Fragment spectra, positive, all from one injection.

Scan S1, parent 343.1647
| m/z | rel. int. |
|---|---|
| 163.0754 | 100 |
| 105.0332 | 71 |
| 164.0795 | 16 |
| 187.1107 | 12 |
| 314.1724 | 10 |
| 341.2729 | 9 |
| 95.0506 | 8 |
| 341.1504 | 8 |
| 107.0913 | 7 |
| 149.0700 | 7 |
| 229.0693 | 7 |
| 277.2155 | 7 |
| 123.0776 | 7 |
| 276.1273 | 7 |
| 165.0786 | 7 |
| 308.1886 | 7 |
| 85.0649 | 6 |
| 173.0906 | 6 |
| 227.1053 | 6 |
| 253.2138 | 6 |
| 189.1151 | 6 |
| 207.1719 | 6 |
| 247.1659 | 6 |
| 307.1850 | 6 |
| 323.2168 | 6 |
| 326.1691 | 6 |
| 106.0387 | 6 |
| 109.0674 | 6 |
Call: Ion formula probably C19H23N2O4+. Confidence 0.60. RT = 5.5 min.
Peak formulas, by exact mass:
247.1659 = C16H23O2+ (loss of C3N2O2)
227.1053 = C15H15O2+
187.1107 = C13H15O+
173.0906 = C7H13N2O3+
163.0754 = C10H11O2+
149.0700 = C8H9N2O+
105.0332 = C7H5O+
85.0649 = C5H9O+

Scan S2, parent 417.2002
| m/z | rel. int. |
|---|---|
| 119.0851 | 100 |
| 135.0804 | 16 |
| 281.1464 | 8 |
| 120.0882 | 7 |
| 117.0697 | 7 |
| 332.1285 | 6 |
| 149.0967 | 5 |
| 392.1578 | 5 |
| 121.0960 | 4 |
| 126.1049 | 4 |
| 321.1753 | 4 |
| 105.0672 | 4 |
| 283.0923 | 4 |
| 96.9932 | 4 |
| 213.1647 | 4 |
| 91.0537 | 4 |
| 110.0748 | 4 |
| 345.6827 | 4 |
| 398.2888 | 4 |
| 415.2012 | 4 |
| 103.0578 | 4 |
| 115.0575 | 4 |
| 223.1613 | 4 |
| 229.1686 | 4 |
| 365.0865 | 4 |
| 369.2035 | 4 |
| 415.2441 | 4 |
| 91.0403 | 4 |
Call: Ion formula probably C25H30NaO4+. Another ion of the same compound would help confirm this. Confidence 0.62. RT = 5.3 min.
Peak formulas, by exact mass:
281.1464 = C17H22NaO2+
213.1647 = C16H21+
149.0967 = C10H13O+
135.0804 = C9H11O+
119.0851 = C9H11+
117.0697 = C9H9+
96.9932 = C4HO3+

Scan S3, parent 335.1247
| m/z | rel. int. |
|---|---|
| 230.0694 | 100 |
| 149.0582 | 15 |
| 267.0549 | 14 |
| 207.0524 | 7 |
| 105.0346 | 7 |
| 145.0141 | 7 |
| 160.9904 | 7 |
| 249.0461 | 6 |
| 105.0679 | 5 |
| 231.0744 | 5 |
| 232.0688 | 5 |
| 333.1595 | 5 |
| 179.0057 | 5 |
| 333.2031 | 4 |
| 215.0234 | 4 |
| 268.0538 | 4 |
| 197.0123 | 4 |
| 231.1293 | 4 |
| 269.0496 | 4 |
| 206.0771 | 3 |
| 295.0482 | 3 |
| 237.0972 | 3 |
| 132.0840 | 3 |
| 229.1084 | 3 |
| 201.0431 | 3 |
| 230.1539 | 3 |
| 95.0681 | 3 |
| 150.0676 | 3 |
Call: Ion formula probably C19H20NaO4+. Another ion of the same compound would help confirm this. Confidence 0.82. RT = 3.2 min.
Peak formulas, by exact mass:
105.0346 = C7H5O+

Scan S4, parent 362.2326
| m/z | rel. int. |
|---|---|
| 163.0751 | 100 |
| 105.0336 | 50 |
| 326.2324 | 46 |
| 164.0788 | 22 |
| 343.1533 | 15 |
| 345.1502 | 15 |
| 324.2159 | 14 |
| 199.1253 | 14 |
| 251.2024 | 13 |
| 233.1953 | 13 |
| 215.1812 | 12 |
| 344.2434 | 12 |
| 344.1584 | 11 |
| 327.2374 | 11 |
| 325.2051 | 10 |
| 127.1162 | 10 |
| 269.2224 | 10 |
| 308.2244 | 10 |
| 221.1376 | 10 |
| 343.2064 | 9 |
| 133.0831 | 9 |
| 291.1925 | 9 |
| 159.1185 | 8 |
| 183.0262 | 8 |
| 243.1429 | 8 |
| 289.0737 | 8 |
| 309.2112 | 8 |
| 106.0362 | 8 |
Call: Ion formula probably C21H32NO4+. Confidence 0.60. RT = 3.1 min.
Peak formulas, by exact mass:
324.2159 = C18H30NO4+ (loss of C3H2)
291.1925 = C18H27O3+ (loss of C3H5NO)
269.2224 = C20H29+ (loss of CH3NO4)
163.0751 = C10H11O2+
105.0336 = C7H5O+

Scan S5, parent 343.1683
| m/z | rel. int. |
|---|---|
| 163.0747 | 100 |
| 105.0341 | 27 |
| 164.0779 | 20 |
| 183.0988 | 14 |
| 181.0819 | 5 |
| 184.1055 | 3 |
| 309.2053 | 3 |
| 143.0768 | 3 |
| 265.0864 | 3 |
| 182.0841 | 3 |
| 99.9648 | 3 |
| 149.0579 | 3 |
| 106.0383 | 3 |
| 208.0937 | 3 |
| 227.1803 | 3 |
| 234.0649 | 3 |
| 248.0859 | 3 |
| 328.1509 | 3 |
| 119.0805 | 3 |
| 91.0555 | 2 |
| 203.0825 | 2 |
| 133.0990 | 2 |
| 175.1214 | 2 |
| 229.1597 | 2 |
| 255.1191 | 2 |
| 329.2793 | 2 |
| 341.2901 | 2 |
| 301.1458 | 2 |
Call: Ion formula probably C19H23N2O4+. A better scan would help confirm this. Confidence 0.60. RT = 1.5 min.
Peak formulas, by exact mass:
183.0988 = C10H15O3+
163.0747 = C10H11O2+
105.0341 = C7H5O+

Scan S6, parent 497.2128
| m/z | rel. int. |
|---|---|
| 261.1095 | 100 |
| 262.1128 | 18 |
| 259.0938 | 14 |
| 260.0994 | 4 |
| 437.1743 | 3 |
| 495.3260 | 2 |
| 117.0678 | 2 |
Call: Ion formula probably C26H34NaO8+. A better scan would help confirm this. Confidence 0.75. RT = 4.2 min

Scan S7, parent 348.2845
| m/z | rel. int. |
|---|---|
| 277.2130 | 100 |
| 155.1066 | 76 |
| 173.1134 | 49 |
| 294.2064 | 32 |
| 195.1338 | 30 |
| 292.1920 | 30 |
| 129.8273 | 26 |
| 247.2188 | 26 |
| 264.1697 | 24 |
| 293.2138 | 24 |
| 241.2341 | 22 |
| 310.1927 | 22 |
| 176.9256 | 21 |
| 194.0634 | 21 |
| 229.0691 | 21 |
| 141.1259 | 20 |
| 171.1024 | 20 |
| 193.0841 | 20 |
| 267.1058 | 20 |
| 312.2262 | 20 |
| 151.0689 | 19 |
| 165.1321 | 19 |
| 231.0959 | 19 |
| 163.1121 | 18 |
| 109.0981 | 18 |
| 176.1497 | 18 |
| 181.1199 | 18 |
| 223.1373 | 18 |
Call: Ion formula probably C20H39NNaO2+. Another ion of the same compound would help confirm this. Some main peaks are unassigned, so the spectrum may be mixed. RT = 4.1 min

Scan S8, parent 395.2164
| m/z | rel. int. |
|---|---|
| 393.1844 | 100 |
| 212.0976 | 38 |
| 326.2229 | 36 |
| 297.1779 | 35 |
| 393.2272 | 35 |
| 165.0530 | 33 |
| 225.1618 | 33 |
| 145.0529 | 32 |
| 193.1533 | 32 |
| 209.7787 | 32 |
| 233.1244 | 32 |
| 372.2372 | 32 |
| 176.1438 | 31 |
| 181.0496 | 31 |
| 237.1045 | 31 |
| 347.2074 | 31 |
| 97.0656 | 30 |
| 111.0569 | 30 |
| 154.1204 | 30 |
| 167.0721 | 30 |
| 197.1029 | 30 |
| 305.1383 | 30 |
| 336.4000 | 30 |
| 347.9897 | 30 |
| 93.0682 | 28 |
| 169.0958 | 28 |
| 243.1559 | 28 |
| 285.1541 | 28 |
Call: Ion formula probably C21H27N6O2+. A better scan would help confirm this. Confidence 0.78. RT = 3.1 min.
Peak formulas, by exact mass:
305.1383 = C18H17N4O+ (loss of C3H10N2O)
297.1779 = C16H21N6+ (loss of C5H6O2)
243.1559 = C9H19N6O2+
233.1244 = C13H17N2O2+
225.1618 = C17H21+
197.1029 = C8H13N4O2+
176.1438 = C12H18N+
169.0958 = C8H13N2O2+
97.0656 = C6H9O+
93.0682 = C7H9+

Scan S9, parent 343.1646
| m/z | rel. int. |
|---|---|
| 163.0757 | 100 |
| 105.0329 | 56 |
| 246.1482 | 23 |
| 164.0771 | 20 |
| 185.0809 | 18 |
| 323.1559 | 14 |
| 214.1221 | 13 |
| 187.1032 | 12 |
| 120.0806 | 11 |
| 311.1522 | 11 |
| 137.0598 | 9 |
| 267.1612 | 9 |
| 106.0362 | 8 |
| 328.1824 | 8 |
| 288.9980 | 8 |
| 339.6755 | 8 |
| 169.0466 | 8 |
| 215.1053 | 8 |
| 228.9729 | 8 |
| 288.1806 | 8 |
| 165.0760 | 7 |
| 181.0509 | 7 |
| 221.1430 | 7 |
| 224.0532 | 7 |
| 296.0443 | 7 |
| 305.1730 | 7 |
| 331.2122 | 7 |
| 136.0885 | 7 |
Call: Ion formula probably C19H23N2O4+. Confidence 0.62. RT = 2.2 min.
Peak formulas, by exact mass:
246.1482 = C15H20NO2+ (loss of C4H3NO2)
215.1053 = C14H15O2+
214.1221 = C14H16NO+
185.0809 = C9H13O4+
169.0466 = C8H9O4+
163.0757 = C10H11O2+
137.0598 = C8H9O2+
120.0806 = C8H10N+
105.0329 = C7H5O+

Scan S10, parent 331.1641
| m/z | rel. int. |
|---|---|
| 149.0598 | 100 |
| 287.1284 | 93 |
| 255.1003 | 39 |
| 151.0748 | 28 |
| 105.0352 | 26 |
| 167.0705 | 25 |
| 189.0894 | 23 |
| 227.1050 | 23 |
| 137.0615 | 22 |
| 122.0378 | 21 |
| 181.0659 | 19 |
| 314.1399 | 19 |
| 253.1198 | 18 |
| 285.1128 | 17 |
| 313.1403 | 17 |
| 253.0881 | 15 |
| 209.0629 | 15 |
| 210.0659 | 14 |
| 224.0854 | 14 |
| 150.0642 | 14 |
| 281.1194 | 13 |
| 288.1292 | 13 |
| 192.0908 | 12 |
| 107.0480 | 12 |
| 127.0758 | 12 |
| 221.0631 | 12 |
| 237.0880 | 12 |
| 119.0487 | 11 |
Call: Ion formula probably C18H23N2O4+. Another ion of the same compound would help confirm this. Confidence 0.51. RT = 2.8 min.
Peak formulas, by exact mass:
314.1399 = C18H20NO4+ (loss of NH3)
287.1284 = C17H19O4+ (loss of CH4N2)
285.1128 = C17H17O4+ (loss of CH6N2)
255.1003 = C16H15O3+ (loss of C2H8N2O)
227.1050 = C15H15O2+
189.0894 = C12H13O2+
181.0659 = C13H9O+
167.0705 = C9H11O3+
151.0748 = C9H11O2+
149.0598 = C9H9O2+
127.0758 = C7H11O2+
119.0487 = C8H7O+
107.0480 = C7H7O+

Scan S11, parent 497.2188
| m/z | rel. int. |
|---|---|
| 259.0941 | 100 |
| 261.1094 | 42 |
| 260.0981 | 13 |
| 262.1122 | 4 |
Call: Ion formula probably C26H34NaO8+. A better scan would help confirm this. Confidence 0.68. RT = 4.2 min

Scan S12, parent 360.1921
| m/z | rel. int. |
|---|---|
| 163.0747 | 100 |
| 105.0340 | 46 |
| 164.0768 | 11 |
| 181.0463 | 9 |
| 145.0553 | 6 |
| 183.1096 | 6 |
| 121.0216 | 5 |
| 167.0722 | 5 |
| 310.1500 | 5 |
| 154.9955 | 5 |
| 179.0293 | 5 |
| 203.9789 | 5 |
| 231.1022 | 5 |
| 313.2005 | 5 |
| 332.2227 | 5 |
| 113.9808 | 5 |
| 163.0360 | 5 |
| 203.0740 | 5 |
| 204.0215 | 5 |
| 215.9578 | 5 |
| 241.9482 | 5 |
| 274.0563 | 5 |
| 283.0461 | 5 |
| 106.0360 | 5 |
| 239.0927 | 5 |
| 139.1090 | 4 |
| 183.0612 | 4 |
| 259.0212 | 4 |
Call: Ion formula probably C19H26N3O4+. Another ion of the same compound would help confirm this. Confidence 0.51. RT = 1.7 min.
Peak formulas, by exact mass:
310.1500 = C18H20N3O2+ (loss of CH6O2)
231.1022 = C14H15O3+
183.1096 = C9H15N2O2+
163.0747 = C10H11O2+
113.9808 = C3NO4+
105.0340 = C7H5O+

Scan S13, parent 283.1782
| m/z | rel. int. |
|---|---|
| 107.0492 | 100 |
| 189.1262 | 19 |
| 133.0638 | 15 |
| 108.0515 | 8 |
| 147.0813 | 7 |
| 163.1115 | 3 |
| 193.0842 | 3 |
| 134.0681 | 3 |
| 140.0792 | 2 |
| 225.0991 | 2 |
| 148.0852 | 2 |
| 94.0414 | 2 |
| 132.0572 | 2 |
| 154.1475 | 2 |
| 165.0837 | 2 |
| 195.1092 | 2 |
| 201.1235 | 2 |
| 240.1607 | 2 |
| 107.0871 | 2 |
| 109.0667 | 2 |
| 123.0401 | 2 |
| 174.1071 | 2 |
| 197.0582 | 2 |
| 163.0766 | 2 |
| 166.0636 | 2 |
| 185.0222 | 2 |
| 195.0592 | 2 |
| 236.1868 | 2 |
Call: Ion formula probably C18H23N2O+. Confidence 0.84. RT = 3.5 min.
Peak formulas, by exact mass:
189.1262 = C13H17O+ (loss of C5H6N2)
147.0813 = C10H11O+
133.0638 = C9H9O+
107.0492 = C7H7O+

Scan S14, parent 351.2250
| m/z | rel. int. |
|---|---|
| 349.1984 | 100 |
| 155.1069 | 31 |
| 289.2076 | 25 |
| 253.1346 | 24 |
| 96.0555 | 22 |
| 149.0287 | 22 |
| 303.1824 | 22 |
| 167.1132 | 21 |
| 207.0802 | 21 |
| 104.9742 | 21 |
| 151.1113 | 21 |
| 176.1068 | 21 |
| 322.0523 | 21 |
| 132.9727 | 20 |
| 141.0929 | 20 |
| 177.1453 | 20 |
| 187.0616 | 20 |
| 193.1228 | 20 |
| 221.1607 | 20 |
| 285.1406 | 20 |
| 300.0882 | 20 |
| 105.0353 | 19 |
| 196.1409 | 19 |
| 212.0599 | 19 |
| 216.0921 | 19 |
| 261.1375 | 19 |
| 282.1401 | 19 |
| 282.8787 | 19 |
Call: Ion formula probably C22H32NaO2+. Another ion of the same compound would help confirm this. RT = 4.4 min

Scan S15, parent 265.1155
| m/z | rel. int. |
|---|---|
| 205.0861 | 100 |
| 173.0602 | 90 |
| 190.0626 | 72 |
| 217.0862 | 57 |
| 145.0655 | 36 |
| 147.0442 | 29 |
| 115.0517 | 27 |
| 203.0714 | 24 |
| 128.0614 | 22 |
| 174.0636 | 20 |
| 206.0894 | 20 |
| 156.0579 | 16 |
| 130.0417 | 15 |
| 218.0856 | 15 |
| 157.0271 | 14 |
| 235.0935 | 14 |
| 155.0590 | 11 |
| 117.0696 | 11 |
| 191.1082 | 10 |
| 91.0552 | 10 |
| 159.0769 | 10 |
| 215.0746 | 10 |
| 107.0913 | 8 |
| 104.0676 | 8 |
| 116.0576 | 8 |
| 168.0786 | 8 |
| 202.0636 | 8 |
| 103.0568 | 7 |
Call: Ion formula probably C13H17N2O4+. A better scan would help confirm this. Confidence 0.78. RT = 3.6 min.
Peak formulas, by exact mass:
205.0861 = C12H13O3+ (loss of CH4N2O)
203.0714 = C12H11O3+ (loss of CH6N2O)
173.0602 = C11H9O2+ (loss of C2H8N2O2)
168.0786 = C12H10N+ (loss of CH7NO4)
159.0769 = C6H11N2O3+
155.0590 = C10H7N2+
147.0442 = C9H7O2+
145.0655 = C10H9O+
117.0696 = C9H9+
115.0517 = C9H7+
91.0552 = C7H7+

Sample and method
Source: Homo sapiens
Acquired on: maXis
Run details: material: skin swab
Title: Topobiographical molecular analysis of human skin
